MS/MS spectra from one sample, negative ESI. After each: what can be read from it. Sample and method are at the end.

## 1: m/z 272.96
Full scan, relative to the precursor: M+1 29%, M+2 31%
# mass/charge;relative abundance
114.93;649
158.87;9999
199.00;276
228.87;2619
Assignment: Reads as inorganic or metal-containing ion. Estimated probability 0.65. RT 9.1 min. Collision energy 35.

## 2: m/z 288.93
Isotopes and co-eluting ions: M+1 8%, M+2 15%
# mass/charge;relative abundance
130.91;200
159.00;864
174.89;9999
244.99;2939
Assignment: Reads as inorganic or metal-containing ion. A better scan would help confirm this. Estimated probability 0.78. RT 9.1 min. Collision energy 35.

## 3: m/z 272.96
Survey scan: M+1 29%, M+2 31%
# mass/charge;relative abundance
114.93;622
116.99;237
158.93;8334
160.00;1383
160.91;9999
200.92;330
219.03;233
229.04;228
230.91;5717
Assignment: Reads as inorganic or metal-containing ion. Estimated probability 0.65. RT 9.2 min. Collision energy 35.

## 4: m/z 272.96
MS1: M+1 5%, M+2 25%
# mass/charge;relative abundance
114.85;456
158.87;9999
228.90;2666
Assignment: Reads as inorganic or metal-containing ion. Estimated probability 0.65. RT 9.2 min. Collision energy 35.

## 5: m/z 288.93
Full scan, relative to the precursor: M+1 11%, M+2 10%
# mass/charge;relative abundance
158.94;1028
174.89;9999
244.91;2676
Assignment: Reads as inorganic or metal-containing ion. Estimated probability 0.80. RT 9.2 min. Collision energy 35.

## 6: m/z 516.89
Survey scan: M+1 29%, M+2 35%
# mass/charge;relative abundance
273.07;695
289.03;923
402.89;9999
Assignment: Reads as inorganic or metal-containing ion. Estimated probability 0.80. RT 9.2 min. Collision energy 35.

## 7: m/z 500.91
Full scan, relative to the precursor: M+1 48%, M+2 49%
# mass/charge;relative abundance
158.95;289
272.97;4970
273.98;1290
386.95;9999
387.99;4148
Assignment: Reads as inorganic or metal-containing ion. Estimated probability 0.65. RT 9.3 min. Collision energy 35.

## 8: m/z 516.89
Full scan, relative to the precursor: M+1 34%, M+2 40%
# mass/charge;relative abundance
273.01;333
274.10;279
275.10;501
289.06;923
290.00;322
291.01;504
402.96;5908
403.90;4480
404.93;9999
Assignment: Reads as inorganic or metal-containing ion. Estimated probability 0.65. RT 9.3 min. Collision energy 35.

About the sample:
Listed for the study as a whole: food metagenome, blank sample
Mass spectrometer: LTQ-FT (Thermo Fisher Scientific)
This injection: food: Liquid milk; organism: food metagenome
Dataset: Untargeted metabolome analysis of foods using LC-MS (1)
